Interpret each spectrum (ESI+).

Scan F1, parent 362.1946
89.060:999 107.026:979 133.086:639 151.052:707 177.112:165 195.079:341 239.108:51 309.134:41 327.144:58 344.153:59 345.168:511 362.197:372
Tentatively OCCOCCOCCOCCOCCOCCOCCCl (C14H29ClO7, [M+NH4]+). Class: Organooxygen compounds. Eluted at 287 s.
Peaks:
  362.197 = C14H33ClNO7+ precursor
  345.168 = C14H30ClO7+
  195.079 = C8H16ClO3+
  177.112 = C8H17O4+
  151.052 = C6H12ClO2+
  133.086 = C6H13O3+
  107.026 = C4H8ClO+
  89.060 = C4H9O2+
Structure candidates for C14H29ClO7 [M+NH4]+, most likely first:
  0.62 OCCOCCOCCOCCOCCOCCOCCCl
  0.38 not listed

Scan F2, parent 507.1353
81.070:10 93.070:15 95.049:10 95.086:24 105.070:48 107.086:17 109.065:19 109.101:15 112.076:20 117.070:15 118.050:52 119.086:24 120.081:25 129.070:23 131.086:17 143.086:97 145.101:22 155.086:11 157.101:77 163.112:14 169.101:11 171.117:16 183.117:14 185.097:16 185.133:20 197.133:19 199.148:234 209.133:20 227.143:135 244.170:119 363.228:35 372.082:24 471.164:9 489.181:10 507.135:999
By mass alone: 171.117 C13H15+, 163.112 C11H15O+, 157.101 C12H13+, 145.101 C11H13+, 143.086 C11H11+, 131.086 C10H11+, 129.070 C10H9+, 120.081 C8H10N+, 119.086 C9H11+, 118.050 C4H8NO3+, 117.070 C9H9+, 112.076 C6H10NO+, 109.101 C8H13+, 109.065 C7H9O+, 107.086 C8H11+, 105.070 C8H9+, 95.086 C7H11+, 93.070 C7H9+. No confident formula. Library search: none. Eluted at 289 s.

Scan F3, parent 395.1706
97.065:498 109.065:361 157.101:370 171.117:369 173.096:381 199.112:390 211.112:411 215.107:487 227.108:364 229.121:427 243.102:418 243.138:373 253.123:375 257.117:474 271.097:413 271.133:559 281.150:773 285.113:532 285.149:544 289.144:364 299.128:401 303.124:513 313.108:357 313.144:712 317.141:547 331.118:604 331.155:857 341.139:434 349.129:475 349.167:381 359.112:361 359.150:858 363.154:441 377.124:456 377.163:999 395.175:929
Ion C20H27O8+, likely [M+H]+ of C20H26O8; structure open. Eluted at 291 s.
Peaks:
  395.175 = C20H27O8+ precursor
  359.150 = C20H23O6+
  349.129 = C18H21O7+
  341.139 = C20H21O5+
  331.155 = C19H23O5+
  331.118 = C18H19O6+
  313.144 = C19H21O4+
  313.108 = C18H17O5+
  299.128 = C18H19O4+
  289.144 = C17H21O4+
  285.149 = C18H21O3+
  285.113 = C17H17O4+
  271.133 = C17H19O3+
  257.117 = C16H17O3+
  253.123 = C17H17O2+
  243.138 = C16H19O2+
  243.102 = C15H15O3+
  227.108 = C15H15O2+
  215.107 = C14H15O2+
  211.112 = C15H15O+
  199.112 = C14H15O+
  173.096 = C12H13O+
  171.117 = C13H15+
  157.101 = C12H13+
  109.065 = C7H9O+
  97.065 = C6H9O+

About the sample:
Source given for the study: environmental samples
Mass spectrometer: Q Exactive
Study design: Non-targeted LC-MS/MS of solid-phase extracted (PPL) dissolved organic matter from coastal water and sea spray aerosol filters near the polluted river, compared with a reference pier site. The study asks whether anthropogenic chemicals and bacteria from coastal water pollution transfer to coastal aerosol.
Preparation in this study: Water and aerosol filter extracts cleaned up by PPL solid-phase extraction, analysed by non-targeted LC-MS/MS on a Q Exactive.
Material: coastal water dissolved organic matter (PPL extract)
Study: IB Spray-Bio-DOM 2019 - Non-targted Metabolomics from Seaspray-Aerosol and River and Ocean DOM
